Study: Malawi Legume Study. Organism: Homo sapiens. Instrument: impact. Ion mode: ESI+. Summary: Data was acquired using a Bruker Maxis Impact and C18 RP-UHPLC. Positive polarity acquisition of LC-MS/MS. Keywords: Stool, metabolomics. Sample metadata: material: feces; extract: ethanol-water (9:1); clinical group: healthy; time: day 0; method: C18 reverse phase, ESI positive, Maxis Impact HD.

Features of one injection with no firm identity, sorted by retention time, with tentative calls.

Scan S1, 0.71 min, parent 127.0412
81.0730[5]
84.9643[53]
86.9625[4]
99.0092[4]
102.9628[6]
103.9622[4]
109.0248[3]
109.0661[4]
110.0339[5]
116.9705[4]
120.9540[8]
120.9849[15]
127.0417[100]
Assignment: No confident match or formula.

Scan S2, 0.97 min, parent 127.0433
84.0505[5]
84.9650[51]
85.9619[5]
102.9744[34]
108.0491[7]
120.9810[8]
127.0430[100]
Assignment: Likely inorganic or metal-containing ion. Estimated probability 0.80.

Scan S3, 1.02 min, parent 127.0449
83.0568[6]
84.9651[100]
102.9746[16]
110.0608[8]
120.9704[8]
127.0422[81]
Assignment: Likely inorganic or metal-containing ion. This scan alone may not settle the call. Estimated probability 0.69.

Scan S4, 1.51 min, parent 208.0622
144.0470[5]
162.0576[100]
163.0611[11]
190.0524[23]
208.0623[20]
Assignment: Best ion formula, uncertain: C10H10NO4+. This scan alone may not settle the call.

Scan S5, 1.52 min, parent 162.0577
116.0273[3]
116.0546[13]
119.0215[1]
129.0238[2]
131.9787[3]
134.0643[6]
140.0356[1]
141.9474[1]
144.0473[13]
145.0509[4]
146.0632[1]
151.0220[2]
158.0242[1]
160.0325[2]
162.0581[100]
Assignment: Ion C6H12NO2S+, likely [M+H]+ of C6H11NO2S; structure open.

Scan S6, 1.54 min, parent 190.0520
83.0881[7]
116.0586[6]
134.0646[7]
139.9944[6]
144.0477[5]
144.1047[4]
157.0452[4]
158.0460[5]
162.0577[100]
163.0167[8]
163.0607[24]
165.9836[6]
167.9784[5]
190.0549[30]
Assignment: Ion C7H12NO3S+, likely [M+H]+ of C7H11NO3S; structure open. This scan alone may not settle the call. Estimated probability 0.81.
Ranked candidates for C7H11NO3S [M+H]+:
  0.09 CC(NC1CCSC1=O)C(=O)O
  0.08 CC1(C)SCC(C(=O)O)N1C=O
  0.04 3-[formyl(methyl)amino]thiolane-3-carboxylic acid, CN(C=O)C1(C(=O)O)CCSC1
  0.03 3-formyl-5,5-dimethyl-1,3-thiazolidine-4-carboxylic acid, CC1(C)SCN(C=O)C1C(=O)O
  0.03 6,6-dimethyl-5-oxothiomorpholine-3-carboxylic acid, CC1(C)SCC(C(=O)O)NC1=O
  0.73 not listed
Annotated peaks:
  134.0646 = C5H12NOS+ (loss of C2O2)
  144.0477 = C6H10NOS+ (loss of CH2O2)
  162.0577 = C6H12NO2S+ (loss of CO)
  190.0549 = precursor

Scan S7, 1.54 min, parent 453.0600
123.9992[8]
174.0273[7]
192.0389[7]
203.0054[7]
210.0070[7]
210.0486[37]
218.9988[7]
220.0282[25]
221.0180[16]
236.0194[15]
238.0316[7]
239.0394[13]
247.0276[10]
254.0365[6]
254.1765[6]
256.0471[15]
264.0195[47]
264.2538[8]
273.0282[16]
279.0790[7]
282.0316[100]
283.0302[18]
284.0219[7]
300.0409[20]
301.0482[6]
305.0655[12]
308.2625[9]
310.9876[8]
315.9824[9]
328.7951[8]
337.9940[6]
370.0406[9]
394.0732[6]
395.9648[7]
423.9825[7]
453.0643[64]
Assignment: Candidate ion formulas, none certain: C18H17N2O10S+ (86% of fragment height).

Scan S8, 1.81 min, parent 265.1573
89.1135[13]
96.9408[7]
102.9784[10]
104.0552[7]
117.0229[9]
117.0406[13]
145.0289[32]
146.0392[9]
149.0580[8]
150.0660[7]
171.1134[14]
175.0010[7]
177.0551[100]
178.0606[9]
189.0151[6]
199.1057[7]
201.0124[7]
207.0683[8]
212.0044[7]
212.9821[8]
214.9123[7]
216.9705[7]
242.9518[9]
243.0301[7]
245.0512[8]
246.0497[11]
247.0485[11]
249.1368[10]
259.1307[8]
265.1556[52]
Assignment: [M+H]+ of C14H20N2O3; best candidate, uncertain: Feruloylputrescine, COc1cc(C=CC(=O)NCCCCN)ccc1O. This scan alone may not settle the call. Estimated probability 0.60.
Ranked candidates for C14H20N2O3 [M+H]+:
  0.60 Feruloylputrescine, COc1cc(C=CC(=O)NCCCCN)ccc1O
  0.08 COc1ccc(C=CC(=O)NCCCCN)cc1O
  0.32 not listed
Annotated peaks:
  145.0289 = C9H5O2+ (loss of C5H16N2O)
  171.1134 = C8H15N2O2+ (loss of C6H6O)
  177.0551 = C10H9O3+ (loss of C4H12N2)
  265.1556 = precursor
